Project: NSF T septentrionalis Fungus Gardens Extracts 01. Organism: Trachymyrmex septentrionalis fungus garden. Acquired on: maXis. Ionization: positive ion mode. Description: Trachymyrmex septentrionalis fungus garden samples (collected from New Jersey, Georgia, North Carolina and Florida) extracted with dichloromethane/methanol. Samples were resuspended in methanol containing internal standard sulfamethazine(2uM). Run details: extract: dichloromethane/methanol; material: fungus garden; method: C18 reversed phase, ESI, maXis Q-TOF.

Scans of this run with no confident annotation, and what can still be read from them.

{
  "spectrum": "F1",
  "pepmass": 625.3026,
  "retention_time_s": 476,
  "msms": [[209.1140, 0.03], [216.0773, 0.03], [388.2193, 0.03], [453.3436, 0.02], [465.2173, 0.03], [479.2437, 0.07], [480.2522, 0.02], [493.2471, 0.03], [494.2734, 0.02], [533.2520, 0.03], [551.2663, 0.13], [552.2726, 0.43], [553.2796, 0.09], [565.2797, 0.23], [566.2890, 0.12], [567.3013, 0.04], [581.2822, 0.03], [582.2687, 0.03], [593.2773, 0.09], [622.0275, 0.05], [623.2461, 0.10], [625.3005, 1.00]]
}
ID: Likely formula C36H40N4O6 ([M+H]+, ion C36H41N4O6+). A better scan would help confirm this. (p = 0.70).
Peaks: m/z 209.1140 C7H17N2O5+; m/z 216.0773 C11H10N3O2+; m/z 465.2173 C30H29N2O3+; m/z 479.2437 C30H31N4O2+; m/z 480.2522 C32H34NO3+; m/z 493.2471 C32H33N2O3+; m/z 551.2663 C33H35N4O4+ loss of C3H6O2; m/z 552.2726 C35H38NO5+ loss of CH3N3O; m/z 553.2796 C33H37N4O4+ loss of C3H4O2; m/z 565.2797 C34H37N4O4+ loss of C2H4O2; m/z 593.2773 C35H37N4O5+ loss of CH4O; m/z 625.3005 C36H41N4O6+ precursor
Possible structures for C36H40N4O6 [M+H]+ (probability): 5% COC(=O)CCC1=C(C)c2cc3[nH]c(cc3C)cc3[nH]c(cc4nc(cc1n2)C(CCC(=O)OC)=C4C)c(CCC(=O)OC)c3C; 4% COC(=O)CCc1c2[nH]c(c1C)C=c1[nH]c(c(C)c1C(C)=O)=Cc1[nH]c(c(C)c1C(C)=O)C=c1[nH]c(c(CCC(=O)OC)c1C)=C2; 4% CCC1=C(C)C2=CC3=C(C=CO)C(C)(O)C(=CC4=NC(=CC5=NC(=CC1=N2)C(C)=C5CCC(=O)OC)C(CCC(=O)OC)=C4C)N3; 87% not listed

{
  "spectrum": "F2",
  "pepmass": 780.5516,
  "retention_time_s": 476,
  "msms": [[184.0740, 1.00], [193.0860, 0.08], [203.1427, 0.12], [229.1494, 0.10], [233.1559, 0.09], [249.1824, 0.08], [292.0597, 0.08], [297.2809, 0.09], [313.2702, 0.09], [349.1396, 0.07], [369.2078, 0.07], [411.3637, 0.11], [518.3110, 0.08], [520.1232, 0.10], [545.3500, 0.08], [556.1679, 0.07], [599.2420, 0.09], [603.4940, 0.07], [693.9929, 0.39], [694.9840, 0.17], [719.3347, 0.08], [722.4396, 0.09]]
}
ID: Likely the lipid PC 36:5 (C44H78NO8P, [M+H]+). (p = 0.74).
Peaks: m/z 184.0740 C5H15NO4P+; m/z 193.0860 C11H13O3+; m/z 203.1427 C14H19O+; m/z 349.1396 C15H26O7P+; m/z 411.3637 C29H47O+

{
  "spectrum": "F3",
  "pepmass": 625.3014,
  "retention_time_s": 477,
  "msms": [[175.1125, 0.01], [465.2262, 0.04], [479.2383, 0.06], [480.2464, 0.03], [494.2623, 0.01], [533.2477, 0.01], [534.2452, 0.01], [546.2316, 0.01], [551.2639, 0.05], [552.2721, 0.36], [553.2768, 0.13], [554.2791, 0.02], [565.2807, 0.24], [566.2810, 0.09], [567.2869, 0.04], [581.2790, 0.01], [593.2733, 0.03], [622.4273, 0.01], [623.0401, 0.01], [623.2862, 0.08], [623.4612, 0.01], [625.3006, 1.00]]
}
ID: Likely formula C36H40N4O6 ([M+H]+, ion C36H41N4O6+). (p = 0.75).
Peaks: m/z 551.2639 C33H35N4O4+ loss of C3H6O2; m/z 552.2721 C35H38NO5+ loss of CH3N3O; m/z 565.2807 C34H37N4O4+ loss of C2H4O2; m/z 593.2733 C35H37N4O5+ loss of CH4O; m/z 625.3006 C36H41N4O6+ precursor
Possible structures for C36H40N4O6 [M+H]+ (probability): 8% COC(=O)CCC1=C(C)c2cc3[nH]c(cc3C)cc3[nH]c(cc4nc(cc1n2)C(CCC(=O)OC)=C4C)c(CCC(=O)OC)c3C; 6% COC(=O)CCc1c2[nH]c(c1C)C=c1[nH]c(c(C)c1C(C)=O)=Cc1[nH]c(c(C)c1C(C)=O)C=c1[nH]c(c(CCC(=O)OC)c1C)=C2; 6% CCC1=C(C)C2=CC3=C(C=CO)C(C)(O)C(=CC4=NC(=CC5=NC(=CC1=N2)C(C)=C5CCC(=O)OC)C(CCC(=O)OC)=C4C)N3; 80% not listed

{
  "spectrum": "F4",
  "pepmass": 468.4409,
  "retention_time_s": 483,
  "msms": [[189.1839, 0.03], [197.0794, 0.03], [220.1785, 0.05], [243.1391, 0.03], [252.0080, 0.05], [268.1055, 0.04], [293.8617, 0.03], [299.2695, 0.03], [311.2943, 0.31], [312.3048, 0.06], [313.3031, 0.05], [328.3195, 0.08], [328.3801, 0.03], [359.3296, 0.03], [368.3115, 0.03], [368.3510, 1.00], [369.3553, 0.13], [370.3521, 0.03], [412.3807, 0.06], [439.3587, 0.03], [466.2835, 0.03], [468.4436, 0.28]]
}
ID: [M+H]+ of C29H57NO3; a weak lead is CCCCCCCCCCCCCCCCCC(=O)OCCN1C(C)(C)CC(O)CC1(C)C or something close to it. Likely class: Fatty Acyls. A better scan would help confirm this. (p = 0.70).
Peaks: m/z 311.2943 C20H39O2+; m/z 328.3195 C20H42NO2+; m/z 368.3510 C23H46NO2+; m/z 468.4436 C29H58NO3+ precursor
Possible structures for C29H57NO3 [M+H]+ (probability): 70% CCCCCCCCCCCCCCCCCC(=O)OCCN1C(C)(C)CC(O)CC1(C)C; 30% not listed

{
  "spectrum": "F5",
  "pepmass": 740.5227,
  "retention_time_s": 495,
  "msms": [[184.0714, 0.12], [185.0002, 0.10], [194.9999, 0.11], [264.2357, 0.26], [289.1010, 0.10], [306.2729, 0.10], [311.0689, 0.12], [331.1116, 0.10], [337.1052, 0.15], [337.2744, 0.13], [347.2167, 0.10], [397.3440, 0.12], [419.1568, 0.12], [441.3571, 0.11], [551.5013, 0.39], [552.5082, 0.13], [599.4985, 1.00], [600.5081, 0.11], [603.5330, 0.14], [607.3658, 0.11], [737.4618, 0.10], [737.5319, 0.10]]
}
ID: Composition C41H75NO8P+; not identified further.

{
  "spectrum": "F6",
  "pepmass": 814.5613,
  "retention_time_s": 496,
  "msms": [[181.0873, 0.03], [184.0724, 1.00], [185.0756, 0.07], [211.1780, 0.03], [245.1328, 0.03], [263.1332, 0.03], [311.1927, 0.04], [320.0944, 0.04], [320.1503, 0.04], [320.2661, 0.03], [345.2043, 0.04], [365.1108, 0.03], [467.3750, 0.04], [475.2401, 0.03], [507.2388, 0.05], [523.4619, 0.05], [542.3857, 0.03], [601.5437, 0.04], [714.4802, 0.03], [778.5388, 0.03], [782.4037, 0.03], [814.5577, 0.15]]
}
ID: Ion formula probably C44H81NO10P+. A better scan would help confirm this. (p = 0.87).
Peaks: m/z 184.0724 C5H15NO4P+; m/z 814.5577 C44H81NO10P+ precursor

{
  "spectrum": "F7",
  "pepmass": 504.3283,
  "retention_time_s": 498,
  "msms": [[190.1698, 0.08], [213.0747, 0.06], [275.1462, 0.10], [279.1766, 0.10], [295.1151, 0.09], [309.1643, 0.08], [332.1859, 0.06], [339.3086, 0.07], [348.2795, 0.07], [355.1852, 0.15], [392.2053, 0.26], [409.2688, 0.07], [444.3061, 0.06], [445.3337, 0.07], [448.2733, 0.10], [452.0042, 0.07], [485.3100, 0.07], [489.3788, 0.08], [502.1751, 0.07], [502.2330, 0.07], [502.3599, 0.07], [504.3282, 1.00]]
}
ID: Composition C27H47NNaO6+; not identified further. A better scan would help confirm this.

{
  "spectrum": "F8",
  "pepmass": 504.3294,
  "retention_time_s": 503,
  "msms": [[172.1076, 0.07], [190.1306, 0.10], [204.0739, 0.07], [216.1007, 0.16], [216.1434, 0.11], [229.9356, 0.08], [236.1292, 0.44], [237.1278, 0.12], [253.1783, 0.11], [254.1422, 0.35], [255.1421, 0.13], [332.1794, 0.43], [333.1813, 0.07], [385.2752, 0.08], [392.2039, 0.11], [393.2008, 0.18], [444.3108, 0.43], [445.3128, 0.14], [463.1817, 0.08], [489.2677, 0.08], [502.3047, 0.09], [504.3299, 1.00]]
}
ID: Composition C27H47NNaO6+; not identified further. A better scan would help confirm this.
